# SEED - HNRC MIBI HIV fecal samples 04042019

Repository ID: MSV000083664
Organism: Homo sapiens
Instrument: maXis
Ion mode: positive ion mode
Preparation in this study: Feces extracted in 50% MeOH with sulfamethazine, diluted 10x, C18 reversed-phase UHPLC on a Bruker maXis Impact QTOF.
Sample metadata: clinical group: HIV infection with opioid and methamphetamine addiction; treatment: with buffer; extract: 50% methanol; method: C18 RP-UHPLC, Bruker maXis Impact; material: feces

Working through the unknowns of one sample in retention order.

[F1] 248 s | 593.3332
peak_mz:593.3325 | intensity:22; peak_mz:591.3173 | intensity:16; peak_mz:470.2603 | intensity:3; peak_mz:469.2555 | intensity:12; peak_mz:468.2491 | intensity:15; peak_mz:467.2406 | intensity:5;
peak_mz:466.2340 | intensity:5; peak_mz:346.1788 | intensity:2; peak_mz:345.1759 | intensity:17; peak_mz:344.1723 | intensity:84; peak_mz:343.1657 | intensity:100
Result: Main product ions: 468.2491 C26H34N3O5+, 466.2340 C26H32N3O5+, 343.1657 C19H23N2O4+. C33H45N4O6+; most likely C33H44N4O6 as [M+H]+. No structure assigned.

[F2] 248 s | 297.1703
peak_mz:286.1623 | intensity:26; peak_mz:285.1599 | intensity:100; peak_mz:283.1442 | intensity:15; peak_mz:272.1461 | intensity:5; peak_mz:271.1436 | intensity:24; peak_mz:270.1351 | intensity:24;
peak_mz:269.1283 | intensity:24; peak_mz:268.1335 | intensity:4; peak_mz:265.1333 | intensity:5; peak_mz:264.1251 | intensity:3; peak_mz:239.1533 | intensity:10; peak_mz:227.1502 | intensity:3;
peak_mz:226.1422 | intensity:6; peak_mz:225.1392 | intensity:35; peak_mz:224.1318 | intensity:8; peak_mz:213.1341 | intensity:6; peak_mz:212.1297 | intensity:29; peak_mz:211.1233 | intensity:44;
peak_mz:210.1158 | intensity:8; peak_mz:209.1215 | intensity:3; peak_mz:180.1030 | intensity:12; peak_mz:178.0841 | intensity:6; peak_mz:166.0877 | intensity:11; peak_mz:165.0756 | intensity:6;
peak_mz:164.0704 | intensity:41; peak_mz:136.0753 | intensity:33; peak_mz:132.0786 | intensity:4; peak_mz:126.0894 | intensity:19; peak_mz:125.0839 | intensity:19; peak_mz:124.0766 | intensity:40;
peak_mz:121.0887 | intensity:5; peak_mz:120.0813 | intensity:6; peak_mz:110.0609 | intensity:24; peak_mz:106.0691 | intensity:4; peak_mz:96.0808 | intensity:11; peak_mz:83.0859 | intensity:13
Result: Low-mass fragments fit 120.0813 C8H10N+, 96.0808 C6H10N+, 83.0859 C6H11+.

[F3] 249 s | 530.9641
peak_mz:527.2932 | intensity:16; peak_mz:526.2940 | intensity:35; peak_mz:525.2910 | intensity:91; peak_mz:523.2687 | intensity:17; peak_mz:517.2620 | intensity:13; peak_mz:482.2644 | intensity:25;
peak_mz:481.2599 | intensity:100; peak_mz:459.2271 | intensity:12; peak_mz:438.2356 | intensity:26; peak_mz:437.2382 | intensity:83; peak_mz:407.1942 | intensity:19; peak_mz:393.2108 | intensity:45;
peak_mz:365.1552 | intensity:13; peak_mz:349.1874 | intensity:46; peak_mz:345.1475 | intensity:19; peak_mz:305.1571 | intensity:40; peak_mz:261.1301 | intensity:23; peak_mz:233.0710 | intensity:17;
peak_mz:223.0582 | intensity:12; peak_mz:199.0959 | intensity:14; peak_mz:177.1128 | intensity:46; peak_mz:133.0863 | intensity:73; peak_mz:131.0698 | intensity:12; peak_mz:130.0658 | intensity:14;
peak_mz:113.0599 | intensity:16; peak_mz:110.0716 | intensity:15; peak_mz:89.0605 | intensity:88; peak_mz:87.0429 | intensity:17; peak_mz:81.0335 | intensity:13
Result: Low-mass fragments fit 133.0863 C6H13O3+, 113.0599 C6H9O2+, 110.0716 C5H8N3+. Commonly read as 133.0863 (polyethylene glycol unit), 110.0716 (histidine immonium), though other structures fit.

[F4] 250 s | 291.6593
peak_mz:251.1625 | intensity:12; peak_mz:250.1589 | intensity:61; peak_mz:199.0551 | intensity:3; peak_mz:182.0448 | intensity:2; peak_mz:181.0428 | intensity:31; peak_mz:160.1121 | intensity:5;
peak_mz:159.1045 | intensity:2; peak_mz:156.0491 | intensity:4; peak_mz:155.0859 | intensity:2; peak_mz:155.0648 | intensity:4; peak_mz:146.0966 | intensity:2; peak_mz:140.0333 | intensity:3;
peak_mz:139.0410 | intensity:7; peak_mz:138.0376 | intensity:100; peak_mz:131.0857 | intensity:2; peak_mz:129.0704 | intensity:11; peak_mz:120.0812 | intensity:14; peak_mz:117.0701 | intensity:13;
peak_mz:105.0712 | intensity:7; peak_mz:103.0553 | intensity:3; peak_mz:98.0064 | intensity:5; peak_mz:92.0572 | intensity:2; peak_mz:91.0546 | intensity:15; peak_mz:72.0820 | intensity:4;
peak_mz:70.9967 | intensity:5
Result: Low-mass fragments fit 91.0546 C7H7+. Commonly read as 91.0546 (benzyl or tropylium), though other structures fit.

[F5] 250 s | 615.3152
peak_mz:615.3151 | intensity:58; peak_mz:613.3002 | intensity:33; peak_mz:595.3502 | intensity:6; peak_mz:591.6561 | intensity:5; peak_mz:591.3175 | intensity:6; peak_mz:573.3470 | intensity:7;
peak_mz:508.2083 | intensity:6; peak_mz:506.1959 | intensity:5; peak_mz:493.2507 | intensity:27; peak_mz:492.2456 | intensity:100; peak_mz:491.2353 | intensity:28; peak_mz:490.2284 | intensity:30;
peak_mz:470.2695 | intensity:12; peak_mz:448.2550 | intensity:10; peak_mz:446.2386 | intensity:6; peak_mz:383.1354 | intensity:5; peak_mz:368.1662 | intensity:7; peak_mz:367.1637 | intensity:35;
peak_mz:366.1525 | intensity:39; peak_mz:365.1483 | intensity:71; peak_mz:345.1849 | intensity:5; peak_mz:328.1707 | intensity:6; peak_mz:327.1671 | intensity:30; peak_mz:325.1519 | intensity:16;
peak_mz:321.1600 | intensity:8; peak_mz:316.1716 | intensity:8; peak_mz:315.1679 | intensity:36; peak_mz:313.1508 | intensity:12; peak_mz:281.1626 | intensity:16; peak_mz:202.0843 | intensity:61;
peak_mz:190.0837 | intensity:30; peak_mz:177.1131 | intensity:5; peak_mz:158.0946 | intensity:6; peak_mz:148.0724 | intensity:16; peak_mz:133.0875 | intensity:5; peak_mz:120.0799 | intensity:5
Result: Main product ions: 367.1637 C19H24N2NaO4+, 365.1483 C19H22N2NaO4+, 327.1671 C14H23N4O5+, 202.0843 C10H13NNaO2+. The ion is C33H44N4NaO6+. Likely class: Tetrapyrroles and derivatives. (p = 0.99)

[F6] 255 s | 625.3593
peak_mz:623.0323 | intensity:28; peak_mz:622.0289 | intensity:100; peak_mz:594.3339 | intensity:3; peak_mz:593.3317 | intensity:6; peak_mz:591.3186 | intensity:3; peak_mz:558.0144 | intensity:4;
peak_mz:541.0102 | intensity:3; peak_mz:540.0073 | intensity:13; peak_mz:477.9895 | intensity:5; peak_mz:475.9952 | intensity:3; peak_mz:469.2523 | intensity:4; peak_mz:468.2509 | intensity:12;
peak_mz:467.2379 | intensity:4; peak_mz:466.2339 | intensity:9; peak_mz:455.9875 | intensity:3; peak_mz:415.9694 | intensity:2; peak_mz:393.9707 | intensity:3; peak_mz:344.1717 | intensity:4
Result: The ion is C34H49N4O7+. This scan alone may not settle the call. Much of the strong signal is not assigned to this ion.

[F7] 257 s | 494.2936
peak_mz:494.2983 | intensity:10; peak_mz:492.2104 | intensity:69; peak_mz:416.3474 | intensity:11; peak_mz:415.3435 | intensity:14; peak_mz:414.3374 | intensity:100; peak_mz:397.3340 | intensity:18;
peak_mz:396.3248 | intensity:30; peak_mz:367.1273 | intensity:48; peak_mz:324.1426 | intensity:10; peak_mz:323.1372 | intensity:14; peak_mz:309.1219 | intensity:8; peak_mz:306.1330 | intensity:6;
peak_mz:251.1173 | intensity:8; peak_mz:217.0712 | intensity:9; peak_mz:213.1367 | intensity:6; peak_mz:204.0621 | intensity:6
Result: Ion formula probably C27H44NO5S+. This scan alone may not settle the call.

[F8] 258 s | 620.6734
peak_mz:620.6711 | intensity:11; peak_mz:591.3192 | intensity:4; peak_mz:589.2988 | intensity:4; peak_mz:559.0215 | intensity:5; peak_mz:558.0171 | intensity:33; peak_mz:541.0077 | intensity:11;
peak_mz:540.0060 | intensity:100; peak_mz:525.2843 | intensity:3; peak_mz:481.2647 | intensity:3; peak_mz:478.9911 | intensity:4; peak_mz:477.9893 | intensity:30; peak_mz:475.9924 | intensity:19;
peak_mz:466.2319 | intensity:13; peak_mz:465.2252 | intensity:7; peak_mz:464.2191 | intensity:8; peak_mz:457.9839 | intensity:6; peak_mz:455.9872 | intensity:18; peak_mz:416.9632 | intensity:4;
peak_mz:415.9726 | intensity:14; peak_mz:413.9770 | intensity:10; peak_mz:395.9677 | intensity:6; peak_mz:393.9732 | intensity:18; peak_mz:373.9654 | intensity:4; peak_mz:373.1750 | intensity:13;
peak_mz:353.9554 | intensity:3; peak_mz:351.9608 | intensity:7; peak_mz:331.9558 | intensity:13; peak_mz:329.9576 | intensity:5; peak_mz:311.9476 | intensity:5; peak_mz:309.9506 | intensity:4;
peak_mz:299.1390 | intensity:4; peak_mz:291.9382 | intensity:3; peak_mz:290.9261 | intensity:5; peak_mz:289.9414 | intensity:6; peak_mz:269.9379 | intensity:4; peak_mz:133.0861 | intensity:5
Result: Reads as inorganic or metal-containing ion. (p = 0.80)

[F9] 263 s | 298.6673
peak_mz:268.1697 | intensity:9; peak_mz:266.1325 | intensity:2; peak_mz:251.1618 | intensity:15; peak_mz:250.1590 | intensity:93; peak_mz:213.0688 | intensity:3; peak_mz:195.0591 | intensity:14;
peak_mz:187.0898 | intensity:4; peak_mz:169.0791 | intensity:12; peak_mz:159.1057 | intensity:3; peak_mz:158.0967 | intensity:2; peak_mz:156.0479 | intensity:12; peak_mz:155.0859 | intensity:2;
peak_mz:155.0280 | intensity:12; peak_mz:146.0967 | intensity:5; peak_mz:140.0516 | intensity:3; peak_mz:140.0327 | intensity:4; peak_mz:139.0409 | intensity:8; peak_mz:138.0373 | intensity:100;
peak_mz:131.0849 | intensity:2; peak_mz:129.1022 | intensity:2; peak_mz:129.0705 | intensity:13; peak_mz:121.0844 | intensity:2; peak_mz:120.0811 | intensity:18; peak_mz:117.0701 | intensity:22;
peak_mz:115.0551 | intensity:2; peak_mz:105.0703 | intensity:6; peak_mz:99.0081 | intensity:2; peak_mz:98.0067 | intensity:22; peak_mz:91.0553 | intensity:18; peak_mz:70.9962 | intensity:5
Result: Unknown.

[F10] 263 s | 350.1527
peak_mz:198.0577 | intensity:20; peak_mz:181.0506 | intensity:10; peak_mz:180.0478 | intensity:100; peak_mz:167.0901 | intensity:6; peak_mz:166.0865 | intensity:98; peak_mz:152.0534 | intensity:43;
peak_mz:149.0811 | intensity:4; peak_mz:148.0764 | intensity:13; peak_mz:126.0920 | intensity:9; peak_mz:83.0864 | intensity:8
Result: Ranked ion formulas (unconfirmed): C17H24N3O3S+ (69% of fragment height). Low-mass fragments fit 126.0920 C7H12NO+.

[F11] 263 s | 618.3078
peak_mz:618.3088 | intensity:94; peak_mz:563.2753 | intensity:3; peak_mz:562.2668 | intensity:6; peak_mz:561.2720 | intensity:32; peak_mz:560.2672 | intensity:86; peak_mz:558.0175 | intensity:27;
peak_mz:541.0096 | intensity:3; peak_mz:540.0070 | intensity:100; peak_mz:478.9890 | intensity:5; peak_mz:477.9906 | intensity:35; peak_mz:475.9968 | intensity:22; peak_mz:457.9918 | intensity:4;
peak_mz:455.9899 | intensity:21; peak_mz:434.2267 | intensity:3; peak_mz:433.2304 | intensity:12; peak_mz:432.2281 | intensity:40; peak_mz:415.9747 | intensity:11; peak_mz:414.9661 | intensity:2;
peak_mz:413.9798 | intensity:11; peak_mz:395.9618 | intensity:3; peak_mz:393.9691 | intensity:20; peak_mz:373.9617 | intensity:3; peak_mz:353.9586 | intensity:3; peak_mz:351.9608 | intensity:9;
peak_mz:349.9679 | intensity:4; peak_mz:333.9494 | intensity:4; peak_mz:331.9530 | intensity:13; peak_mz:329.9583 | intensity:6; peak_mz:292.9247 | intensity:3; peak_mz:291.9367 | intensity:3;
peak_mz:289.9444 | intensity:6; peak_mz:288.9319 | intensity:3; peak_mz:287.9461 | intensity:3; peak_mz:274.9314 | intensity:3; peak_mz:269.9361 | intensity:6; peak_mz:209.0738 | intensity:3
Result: C32H45N5NaO4S+; most likely C32H45N5O4S as [M+Na]+. No structure assigned.

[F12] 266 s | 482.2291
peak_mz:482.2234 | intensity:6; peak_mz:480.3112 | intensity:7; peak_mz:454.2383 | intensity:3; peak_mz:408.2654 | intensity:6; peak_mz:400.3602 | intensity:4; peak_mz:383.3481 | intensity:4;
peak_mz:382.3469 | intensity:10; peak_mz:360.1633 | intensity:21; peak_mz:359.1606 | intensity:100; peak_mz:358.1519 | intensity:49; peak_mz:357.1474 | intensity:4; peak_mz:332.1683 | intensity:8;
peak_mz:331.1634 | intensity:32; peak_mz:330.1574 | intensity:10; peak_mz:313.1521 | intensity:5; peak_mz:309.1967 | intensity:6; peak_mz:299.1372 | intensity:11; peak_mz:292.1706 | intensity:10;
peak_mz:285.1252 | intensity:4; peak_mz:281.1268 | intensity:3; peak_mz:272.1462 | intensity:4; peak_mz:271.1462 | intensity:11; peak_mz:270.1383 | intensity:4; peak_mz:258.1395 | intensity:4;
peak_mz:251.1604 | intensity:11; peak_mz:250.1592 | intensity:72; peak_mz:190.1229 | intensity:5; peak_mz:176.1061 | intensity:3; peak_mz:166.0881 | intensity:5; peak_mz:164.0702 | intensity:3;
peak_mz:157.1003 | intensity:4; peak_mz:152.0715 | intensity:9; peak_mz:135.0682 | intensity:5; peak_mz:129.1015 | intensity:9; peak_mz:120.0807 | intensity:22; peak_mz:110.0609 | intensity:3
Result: Fragments: 359.1606 C19H23N2O5+, 250.1592 C18H20N+. C26H32N3O6+; most likely C26H31N3O6 as [M+H]+. No structure assigned. (p = 0.73)

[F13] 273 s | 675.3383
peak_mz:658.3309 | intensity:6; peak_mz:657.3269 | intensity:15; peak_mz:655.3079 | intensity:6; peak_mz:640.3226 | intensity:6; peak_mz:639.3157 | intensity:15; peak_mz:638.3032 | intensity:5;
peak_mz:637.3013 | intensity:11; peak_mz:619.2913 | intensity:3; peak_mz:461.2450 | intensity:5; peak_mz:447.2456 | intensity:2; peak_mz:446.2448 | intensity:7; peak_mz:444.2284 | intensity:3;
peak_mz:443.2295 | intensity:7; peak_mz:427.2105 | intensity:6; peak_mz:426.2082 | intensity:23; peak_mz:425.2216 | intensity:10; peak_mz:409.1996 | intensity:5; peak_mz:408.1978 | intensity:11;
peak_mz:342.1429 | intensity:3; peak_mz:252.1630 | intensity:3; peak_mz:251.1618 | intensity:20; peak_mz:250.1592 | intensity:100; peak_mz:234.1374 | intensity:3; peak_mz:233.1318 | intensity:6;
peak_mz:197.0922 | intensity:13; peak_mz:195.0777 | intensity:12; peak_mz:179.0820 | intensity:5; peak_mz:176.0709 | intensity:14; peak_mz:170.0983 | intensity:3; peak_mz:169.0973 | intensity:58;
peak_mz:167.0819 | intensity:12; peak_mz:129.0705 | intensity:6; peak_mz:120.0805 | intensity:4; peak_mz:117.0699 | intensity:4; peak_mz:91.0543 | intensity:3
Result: Low-mass fragments fit 169.0973 C8H13N2O2+, 167.0819 C8H11N2O2+, 129.0705 C10H9+.

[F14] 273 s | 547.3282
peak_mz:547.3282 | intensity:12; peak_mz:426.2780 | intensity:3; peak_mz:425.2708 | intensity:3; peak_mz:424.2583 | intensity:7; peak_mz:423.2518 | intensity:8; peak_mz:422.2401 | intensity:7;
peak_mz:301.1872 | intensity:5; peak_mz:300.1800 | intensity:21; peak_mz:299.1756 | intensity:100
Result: Main product ions: 301.1872 C13H25N4O4+, 299.1756 C18H23N2O2+. C32H43N4O4+; most likely C32H42N4O4 as [M+H]+. No structure assigned. (p = 0.80)

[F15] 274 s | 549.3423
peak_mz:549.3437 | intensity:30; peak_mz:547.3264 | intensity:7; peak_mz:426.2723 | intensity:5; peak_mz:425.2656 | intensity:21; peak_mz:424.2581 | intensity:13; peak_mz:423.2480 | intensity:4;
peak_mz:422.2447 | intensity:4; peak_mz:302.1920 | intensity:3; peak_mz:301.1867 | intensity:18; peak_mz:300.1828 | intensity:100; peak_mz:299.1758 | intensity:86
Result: C32H45N4O4+; most likely C32H44N4O4 as [M+H]+. No structure assigned. Likely class: Tetrapyrroles and derivatives. This scan alone may not settle the call. (p = 0.87)

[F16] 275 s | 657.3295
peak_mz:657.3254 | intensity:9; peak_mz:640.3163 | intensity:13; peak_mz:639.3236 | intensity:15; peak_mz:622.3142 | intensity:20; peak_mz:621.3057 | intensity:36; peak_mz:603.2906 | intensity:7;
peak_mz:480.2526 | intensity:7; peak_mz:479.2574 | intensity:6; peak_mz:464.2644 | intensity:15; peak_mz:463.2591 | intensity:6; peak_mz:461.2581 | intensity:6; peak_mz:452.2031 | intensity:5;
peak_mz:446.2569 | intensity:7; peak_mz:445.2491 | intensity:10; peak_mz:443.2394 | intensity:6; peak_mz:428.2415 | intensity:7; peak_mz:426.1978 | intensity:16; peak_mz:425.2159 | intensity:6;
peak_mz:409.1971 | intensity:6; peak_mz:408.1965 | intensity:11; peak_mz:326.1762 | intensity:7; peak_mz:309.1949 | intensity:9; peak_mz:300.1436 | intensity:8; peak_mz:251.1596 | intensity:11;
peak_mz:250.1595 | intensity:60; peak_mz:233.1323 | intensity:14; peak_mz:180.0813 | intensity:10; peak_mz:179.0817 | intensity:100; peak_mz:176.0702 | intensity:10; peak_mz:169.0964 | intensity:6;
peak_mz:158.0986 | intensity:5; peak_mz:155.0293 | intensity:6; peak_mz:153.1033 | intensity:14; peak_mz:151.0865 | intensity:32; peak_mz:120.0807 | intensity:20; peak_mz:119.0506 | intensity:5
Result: Low-mass fragments fit 151.0865 C8H11N2O+, 120.0807 C8H10N+. Commonly read as 120.0807 (phenylalanine immonium), though other structures fit.
